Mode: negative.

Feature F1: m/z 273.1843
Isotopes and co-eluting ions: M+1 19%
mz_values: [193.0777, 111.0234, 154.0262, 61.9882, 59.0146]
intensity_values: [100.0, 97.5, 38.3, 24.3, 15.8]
Tentative composition C18H25O2-. Much of the strong signal is not assigned to this ion. Retention 91 s. CE 30.

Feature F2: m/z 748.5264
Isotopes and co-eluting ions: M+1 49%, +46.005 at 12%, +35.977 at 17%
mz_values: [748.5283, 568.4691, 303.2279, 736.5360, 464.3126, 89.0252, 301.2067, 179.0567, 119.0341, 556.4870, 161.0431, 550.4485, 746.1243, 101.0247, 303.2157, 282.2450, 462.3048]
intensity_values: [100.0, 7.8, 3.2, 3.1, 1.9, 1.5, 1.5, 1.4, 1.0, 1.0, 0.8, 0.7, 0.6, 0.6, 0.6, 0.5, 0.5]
Tentatively the lipid HexCer 37:5;O3 (C43H75NO9, [M-H]-). (p = 0.55). Retention 84 s. CE 30.
Fragment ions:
- 89.0252: C3H5O3-
- 101.0247: C4H5O3-
- 119.0341: C4H7O4-
- 179.0567: C6H11O6-
- 282.2450: C17H32NO2-
- 303.2157: C16H31O5-
- 462.3048: C23H44NO8-
- 550.4485: C33H60NO5-
- 568.4691: C37H62NO3-
- 748.5283: C43H74NO9- precursor

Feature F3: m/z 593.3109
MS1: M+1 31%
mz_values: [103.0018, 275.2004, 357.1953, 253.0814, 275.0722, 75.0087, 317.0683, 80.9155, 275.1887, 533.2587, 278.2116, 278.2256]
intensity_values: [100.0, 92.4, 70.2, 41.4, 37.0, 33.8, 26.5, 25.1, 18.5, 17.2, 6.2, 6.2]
Low-mass fragments fit 103.0018 C3H3O4-, 75.0087 C2H3O3-. No formula scored well. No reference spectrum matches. Retention 92 s. CE 30.

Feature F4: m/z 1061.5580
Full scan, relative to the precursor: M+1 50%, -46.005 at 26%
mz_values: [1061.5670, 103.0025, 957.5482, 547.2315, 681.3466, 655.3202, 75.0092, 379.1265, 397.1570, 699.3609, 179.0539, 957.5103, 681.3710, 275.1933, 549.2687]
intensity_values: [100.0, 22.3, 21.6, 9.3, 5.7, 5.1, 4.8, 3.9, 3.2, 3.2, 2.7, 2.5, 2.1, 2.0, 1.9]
Low-mass fragments fit 103.0025 C3H3O4-, 75.0092 C2H3O3-. No formula scored well. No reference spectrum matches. Retention 92 s. CE 30.

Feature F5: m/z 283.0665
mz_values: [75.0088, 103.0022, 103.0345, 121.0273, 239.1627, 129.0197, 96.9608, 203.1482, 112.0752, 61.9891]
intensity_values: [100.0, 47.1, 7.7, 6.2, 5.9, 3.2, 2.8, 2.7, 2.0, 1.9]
Neutral losses: C6H12O6 to 103.0022. Low-mass fragments fit 103.0022 C3H3O4-, 75.0088 C2H3O3-. No formula scored well. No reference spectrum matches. The spectrum may be mixed. Retention 89 s. CE 30.

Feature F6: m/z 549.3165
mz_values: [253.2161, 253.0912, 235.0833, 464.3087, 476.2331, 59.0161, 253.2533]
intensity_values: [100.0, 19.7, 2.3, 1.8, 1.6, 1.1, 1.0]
Formula candidates: C29H45N2O8-, score 0.11. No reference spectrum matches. The spectrum may be mixed. Retention 91 s. CE 30.

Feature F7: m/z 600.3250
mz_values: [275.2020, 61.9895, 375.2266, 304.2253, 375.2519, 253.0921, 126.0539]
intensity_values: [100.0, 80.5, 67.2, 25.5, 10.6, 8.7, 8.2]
Formula candidates: C30H51NO9P-, score 0.29. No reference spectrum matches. Retention 82 s. CE 30.

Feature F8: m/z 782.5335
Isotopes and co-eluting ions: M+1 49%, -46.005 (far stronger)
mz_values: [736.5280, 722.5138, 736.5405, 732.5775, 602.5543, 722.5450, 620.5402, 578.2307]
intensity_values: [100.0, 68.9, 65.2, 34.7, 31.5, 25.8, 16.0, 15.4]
Tentative composition C43H76NO11-. Another ion of the same compound would help confirm this. (p = 0.77). Retention 87 s. CE 30.
Fragment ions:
- 602.5543: C39H72NO3-
- 722.5138: C41H72NO9- loss of C2H4O2
- 736.5280: C42H74NO9- loss of CH2O2
- 736.5405: C42H74NO9- loss of CH2O2

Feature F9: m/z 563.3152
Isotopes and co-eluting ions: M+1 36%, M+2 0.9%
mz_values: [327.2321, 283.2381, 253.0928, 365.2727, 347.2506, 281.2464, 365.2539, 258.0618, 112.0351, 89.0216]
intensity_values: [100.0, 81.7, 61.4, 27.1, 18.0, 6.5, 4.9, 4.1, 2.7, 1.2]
Tentative composition C31H47O9-. This scan alone may not settle the call. (p = 0.74). Retention 85 s. CE 30.
Fragment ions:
- 253.0928: C9H17O8-
- 281.2464: C18H33O2-
- 327.2321: C22H31O2-
- 365.2539: C18H37O7-
- 365.2727: C22H37O4-

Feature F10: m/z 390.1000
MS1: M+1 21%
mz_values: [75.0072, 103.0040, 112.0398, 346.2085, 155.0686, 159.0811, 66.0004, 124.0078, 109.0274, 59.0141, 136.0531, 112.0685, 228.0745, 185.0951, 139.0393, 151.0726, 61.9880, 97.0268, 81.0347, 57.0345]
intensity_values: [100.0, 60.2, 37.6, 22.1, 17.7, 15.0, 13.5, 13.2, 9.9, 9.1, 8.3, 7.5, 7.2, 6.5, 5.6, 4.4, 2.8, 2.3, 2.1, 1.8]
Low-mass fragments fit 75.0072 C2H3O3-, 59.0141 C2H3O2-. No formula scored well. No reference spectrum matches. Retention 89 s. CE 30.

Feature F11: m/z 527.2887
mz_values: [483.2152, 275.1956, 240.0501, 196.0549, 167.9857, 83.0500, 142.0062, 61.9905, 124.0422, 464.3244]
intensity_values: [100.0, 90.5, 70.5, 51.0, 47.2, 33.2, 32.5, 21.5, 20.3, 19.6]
Tentative composition C27H43O10-. Another ion of the same compound would help confirm this. Retention 84 s. CE 30.

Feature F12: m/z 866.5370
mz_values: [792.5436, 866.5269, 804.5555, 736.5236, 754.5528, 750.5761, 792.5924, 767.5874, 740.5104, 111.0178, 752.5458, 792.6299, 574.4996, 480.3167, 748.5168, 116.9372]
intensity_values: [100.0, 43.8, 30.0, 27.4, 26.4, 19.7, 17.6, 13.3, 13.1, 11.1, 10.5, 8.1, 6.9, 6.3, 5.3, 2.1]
Neutral losses: C2H2O3 to 792.5436. Low-mass fragments fit 111.0178 C4H3N2O2-. No formula scored well. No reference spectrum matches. Retention 85 s. CE 30.

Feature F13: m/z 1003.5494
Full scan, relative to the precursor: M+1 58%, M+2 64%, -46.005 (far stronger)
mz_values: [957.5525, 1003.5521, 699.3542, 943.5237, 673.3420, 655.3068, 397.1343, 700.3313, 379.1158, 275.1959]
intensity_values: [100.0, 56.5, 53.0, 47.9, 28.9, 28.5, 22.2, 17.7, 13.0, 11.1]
Tentative composition C54H84O15P-. Retention 82 s. CE 30.

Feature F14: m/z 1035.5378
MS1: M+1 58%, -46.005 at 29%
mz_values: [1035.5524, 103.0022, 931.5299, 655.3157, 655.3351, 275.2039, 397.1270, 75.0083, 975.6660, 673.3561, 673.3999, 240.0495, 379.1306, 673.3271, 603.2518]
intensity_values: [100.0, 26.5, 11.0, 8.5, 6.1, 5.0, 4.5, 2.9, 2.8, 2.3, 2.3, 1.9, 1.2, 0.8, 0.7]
Low-mass fragments fit 103.0022 C3H3O4-, 75.0083 C2H3O3-. No formula scored well. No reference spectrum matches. Retention 92 s. CE 30.

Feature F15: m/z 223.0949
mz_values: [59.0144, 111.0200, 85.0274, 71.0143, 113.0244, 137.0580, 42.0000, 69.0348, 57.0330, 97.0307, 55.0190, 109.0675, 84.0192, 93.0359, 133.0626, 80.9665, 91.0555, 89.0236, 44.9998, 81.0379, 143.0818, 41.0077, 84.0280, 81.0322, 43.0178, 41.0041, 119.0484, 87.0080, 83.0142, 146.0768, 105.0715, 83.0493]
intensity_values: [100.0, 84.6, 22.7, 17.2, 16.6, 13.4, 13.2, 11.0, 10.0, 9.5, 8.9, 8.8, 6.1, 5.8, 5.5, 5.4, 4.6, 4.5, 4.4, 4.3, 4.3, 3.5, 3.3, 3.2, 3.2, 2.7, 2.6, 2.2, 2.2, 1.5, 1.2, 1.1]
Composition C12H15O4-; not identified further. This scan alone may not settle the call. The spectrum may be mixed. Retention 83 s. CE 30.

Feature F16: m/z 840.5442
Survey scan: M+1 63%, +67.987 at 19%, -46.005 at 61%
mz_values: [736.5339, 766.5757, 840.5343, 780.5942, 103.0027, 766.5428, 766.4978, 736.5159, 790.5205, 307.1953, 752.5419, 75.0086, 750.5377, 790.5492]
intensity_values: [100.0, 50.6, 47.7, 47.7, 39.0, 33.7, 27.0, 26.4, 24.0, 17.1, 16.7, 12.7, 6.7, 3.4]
Neutral losses: C2H2O3 to 766.5428. Low-mass fragments fit 103.0027 C3H3O4-, 75.0086 C2H3O3-. No formula scored well. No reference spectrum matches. Retention 87 s. CE 30.

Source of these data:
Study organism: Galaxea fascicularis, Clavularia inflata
Mass spectrometer: ABI Sciex 6600 TripleTOF
Preparation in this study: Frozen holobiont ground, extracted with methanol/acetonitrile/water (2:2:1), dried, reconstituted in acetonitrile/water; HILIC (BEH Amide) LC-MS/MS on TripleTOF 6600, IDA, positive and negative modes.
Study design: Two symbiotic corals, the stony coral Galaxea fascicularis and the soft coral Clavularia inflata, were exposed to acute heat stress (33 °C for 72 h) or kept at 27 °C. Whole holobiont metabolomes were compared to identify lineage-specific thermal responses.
Treatment: control (27 °C)
Material: whole coral holobiont
Time: 72 h
Method: HILIC, negative mode
Data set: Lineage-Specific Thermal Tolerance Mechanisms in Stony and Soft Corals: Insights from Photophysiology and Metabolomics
